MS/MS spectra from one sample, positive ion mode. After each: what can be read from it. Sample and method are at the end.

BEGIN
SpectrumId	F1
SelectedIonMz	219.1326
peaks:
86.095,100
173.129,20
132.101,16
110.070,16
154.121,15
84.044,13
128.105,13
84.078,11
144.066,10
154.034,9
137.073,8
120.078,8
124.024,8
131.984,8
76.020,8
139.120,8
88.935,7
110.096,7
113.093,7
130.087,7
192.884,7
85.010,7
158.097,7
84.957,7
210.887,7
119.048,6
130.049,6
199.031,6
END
Ion formula C9H19N2O4+; adduct and structure open. This scan alone may not settle the call. RT 66 s.

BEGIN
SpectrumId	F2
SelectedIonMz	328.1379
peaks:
120.080,100 (C8H10N+)
166.083,18
264.121,18
129.102,16
127.084,16
292.112,16
132.077,14
84.079,14
155.083,10
244.100,10
265.123,9
310.124,9
121.082,9
178.085,7 (C10H12NO2+)
214.127,7
143.055,7
311.112,7 (C15H19O7+ loss of NH3)
105.066,6
173.092,6
303.040,6
86.096,6 (C5H12N+)
135.028,6
175.100,6
246.104,6
158.089,6
195.116,5
228.107,5 (C7H18NO7+)
237.096,5 (C9H17O7+ loss of C6H5N)
END
Ion C15H22NO7+, likely [M+H]+ of C15H21NO7; structure open. This scan alone may not settle the call. Estimated probability 0.75. RT 71 s.

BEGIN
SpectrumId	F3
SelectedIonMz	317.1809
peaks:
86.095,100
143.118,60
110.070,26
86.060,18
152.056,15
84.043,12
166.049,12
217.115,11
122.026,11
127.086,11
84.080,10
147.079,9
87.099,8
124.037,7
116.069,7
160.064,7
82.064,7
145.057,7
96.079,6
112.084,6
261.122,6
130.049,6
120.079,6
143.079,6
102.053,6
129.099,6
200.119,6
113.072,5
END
Ion formula probably C13H25N4O5+. This scan alone may not settle the call. RT 72 s.

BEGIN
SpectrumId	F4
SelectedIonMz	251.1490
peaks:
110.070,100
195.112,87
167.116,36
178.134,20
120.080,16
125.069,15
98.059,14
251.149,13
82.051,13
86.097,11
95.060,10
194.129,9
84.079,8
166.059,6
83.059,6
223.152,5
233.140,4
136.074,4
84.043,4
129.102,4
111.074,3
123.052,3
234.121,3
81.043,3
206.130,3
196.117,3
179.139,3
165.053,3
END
Ion formula probably C12H19N4O2+. May be an in-source fragment. RT 59 s.

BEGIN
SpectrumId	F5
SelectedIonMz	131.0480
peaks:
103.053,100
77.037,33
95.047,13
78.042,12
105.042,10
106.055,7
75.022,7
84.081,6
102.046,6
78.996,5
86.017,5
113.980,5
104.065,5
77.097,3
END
Losses from the precursor: CO to 103.053. Low-mass fragments fit 103.053 C8H7+, 84.081 C5H10N+. Formula: undetermined. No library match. RT 67 s.

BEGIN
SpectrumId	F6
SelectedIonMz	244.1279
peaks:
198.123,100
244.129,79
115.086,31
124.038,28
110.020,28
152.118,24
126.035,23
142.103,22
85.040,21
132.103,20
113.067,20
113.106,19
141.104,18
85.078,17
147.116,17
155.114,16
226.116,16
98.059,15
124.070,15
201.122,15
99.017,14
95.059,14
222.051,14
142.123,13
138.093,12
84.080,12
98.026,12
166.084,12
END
Ion formula probably C10H18N3O4+. This scan alone may not settle the call. RT 69 s.

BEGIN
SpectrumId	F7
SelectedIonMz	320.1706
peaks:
261.123,100 (C14H17N2O3+ loss of CH5N3)
320.171,46 (C15H22N5O3+ precursor)
233.127,39 (C11H15N5O+•)
86.095,12
262.129,12
175.119,8 (C6H15N4O2+)
260.139,7 (C14H18N3O2+ loss of CH4N2O)
84.080,7 (C5H10N+)
136.074,7
303.145,7 (C15H19N4O3+ loss of NH3)
305.161,7
129.099,7
116.070,6
110.070,5
155.077,5
84.958,5
234.131,4
167.042,3
249.148,3
255.143,3
263.129,3
85.037,3
127.085,3
200.128,3
135.062,3
140.079,3
171.080,2
304.146,2
END
Tentatively N=C(N)NCCCC1NC(=O)C(Cc2ccc(O)cc2)NC1=O or a related isomer (C15H21N5O3, [M+H]+). Estimated probability 0.61. RT 61 s.
Candidates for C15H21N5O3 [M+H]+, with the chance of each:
  N=C(N)NCCCC1NC(=O)C(Cc2ccc(O)cc2)NC1=O: 61%
  other: 39%

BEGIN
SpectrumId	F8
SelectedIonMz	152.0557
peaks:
135.029,100 (C5H3N4O+ loss of NH3)
82.065,37
110.034,31 (C4H4N3O+ loss of CH2N2)
152.054,29
80.023,14
85.038,14
127.086,13
136.031,11
82.039,11 (C3H4N3+ loss of C2H2N2O)
134.044,11
128.046,10
107.034,8
138.052,7
99.091,6
98.058,6
77.039,5
106.990,5
150.090,5
98.082,4
84.079,4
114.041,4
83.991,4
83.040,4
118.063,4
109.050,3
128.019,3
129.019,3
125.069,3
END
Ion formula C5H6N5O+; adduct and structure open. This scan alone may not settle the call. Estimated probability 0.93. RT 58 s.

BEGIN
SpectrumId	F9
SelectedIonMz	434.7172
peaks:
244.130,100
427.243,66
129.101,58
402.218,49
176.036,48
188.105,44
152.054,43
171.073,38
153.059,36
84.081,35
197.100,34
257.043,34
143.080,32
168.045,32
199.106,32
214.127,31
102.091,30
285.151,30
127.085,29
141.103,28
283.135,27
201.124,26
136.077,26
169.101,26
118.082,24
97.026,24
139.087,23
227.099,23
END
Low-mass fragments fit 169.101 C13H13+, 141.103 C7H13N2O+, 139.087 C7H11N2O+, 102.091 C5H12NO+, 84.081 C5H10N+. Formula: undetermined. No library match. RT 60 s.

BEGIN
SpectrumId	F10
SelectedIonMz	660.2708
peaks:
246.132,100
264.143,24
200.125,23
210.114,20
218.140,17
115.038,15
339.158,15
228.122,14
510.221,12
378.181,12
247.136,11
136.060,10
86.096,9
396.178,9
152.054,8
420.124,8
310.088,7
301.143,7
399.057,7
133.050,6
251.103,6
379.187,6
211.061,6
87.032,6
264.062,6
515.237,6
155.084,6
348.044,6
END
Low-mass fragments fit 115.038 C5H7O3+, 86.096 C5H12N+. Formula: undetermined. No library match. RT 63 s.

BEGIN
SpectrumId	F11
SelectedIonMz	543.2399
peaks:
357.175,100
187.105,95
171.078,65 (C10H9N3+•)
244.126,63 (C5H18N5O6+)
155.082,37 (C7H11N2O2+)
188.114,25 (C6H14N5O2+)
358.181,22
339.165,20
127.083,19
143.080,19
543.241,18 (C22H35N6O10+ precursor)
179.083,17
84.042,17
146.064,16
160.080,16
373.115,15 (C19H19NO7+•)
226.119,15 (C10H16N3O3+)
227.121,15
415.185,14
396.184,14
457.236,13
267.048,13 (C8H7N6O5+)
271.101,13 (C9H19O9+)
186.120,12
522.302,12
136.064,12 (C7H8N2O+•)
171.944,12
197.161,12
END
Ion C22H35N6O10+, likely [M+H]+ of C22H34N6O10; structure open. This scan alone may not settle the call. Estimated probability 0.83. RT 63 s.

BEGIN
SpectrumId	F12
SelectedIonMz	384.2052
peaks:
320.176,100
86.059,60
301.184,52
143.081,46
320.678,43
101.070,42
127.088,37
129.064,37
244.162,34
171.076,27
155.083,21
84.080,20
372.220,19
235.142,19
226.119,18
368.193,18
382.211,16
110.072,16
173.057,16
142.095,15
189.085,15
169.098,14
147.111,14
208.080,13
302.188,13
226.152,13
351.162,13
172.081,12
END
Low-mass fragments fit 171.076 C7H11N2O3+, 143.081 C6H11N2O2+, 127.088 C6H11N2O+, 101.070 C4H9N2O+, 86.059 C4H8NO+, 84.080 C5H10N+. Formula: undetermined. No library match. RT 64 s.

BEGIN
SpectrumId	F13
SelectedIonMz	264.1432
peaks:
200.127,100 (C10H18NO3+ loss of CH2O2 + H2O)
131.057,28
182.117,17 (C10H16NO2+ loss of CH6O4)
86.096,16 (C5H12N+)
87.031,14
128.105,12
228.122,9 (C11H18NO4+ loss of 2 H2O)
246.130,8
98.096,8 (C6H12N+)
201.130,7
84.079,6
216.121,6
88.037,6
114.054,5
126.053,5
129.102,5
190.072,4 (C7H12NO5+ loss of C4H10O)
218.137,4
132.062,4
134.027,4
108.042,4
110.071,4
85.027,3
183.122,3
180.099,3
198.111,3
154.050,3
172.133,3
END
Ion formula C11H22NO6+; adduct and structure open. This scan alone may not settle the call. Estimated probability 0.93. RT 59 s.

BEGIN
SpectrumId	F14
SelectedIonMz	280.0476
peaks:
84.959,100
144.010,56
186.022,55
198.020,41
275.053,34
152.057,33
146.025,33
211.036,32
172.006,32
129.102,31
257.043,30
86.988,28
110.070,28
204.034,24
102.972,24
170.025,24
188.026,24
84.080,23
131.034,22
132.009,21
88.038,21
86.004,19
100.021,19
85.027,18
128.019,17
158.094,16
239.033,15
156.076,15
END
Ion formula probably C9H14NO7S+. This scan alone may not settle the call. RT 59 s.

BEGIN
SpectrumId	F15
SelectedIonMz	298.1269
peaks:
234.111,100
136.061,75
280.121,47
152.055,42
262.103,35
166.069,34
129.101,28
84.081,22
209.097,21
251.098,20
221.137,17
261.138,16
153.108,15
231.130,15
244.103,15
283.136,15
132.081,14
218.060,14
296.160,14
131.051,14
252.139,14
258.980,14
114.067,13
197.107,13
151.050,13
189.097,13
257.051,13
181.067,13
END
Ion formula C14H20NO6+; adduct and structure open. This scan alone may not settle the call. Some main peaks are unassigned, so the spectrum may be mixed. RT 74 s.

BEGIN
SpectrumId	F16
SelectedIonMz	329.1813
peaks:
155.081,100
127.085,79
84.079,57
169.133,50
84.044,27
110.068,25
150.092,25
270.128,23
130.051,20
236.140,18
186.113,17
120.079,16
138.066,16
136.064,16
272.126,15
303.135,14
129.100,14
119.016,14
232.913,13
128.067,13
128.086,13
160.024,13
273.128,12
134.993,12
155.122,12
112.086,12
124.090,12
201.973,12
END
Ion formula probably C14H25N4O5+. This scan alone may not settle the call. RT 65 s.

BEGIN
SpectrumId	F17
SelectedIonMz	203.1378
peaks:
86.096,100 (C5H12N+)
116.109,13
84.081,12 (C5H10N+)
132.102,10 (C6H14NO2+ loss of C3H5NO)
87.946,8
120.076,8
193.138,8
131.022,8
127.011,7
81.068,7
122.020,7
145.064,6
115.958,6
130.084,6
103.055,6
138.130,6
98.059,5 (C5H8NO+)
112.072,5
128.991,5
141.072,5
87.099,5
156.133,5
88.038,5
85.083,5
136.073,5
114.088,4
157.087,4
128.001,4
END
Ion C9H19N2O3+, likely [M+H]+ of C9H18N2O3; structure open. This scan alone may not settle the call. Estimated probability 0.71. RT 68 s.
Candidates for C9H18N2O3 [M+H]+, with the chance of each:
  Ala-Ile, CCC(C)C(NC(=O)C(C)N)C(=O)O: 13%
  2-(3-aminopropanoylamino)-3-methylpentanoic acid, CCC(C)C(NC(=O)CCN)C(=O)O: 6%
  Ala-Leu, CC(C)CC(NC(=O)C(C)N)C(=O)O: 4%
  other: 77%

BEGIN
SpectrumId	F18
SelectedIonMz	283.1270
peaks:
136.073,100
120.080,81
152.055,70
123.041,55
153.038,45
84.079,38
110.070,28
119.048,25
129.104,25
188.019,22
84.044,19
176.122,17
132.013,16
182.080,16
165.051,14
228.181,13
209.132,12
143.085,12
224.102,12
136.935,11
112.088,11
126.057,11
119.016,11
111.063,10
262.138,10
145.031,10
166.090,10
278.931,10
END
Ion formula probably C13H19N2O5+. This scan alone may not settle the call. RT 64 s.

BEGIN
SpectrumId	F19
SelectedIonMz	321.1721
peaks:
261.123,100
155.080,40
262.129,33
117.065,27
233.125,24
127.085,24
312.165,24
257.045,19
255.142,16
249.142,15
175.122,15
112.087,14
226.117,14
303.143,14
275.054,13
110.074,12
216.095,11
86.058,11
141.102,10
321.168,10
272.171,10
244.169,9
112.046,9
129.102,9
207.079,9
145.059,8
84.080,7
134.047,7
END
Low-mass fragments fit 84.080 C5H10N+. Formula: undetermined. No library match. RT 58 s.

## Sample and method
Acquired on: maXis
Preparation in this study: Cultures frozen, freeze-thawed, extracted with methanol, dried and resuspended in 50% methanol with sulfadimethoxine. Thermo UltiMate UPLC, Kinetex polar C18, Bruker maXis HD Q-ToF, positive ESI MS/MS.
This injection: extract: methanol; method: polar C18 reverse phase, positive ESI, maXis Q-ToF; time: 72 h anaerobic incubation; medium: fecal culture medium with bile salts; run type: medium control; strain: Bacteroides dorei CL02T00C15
Study: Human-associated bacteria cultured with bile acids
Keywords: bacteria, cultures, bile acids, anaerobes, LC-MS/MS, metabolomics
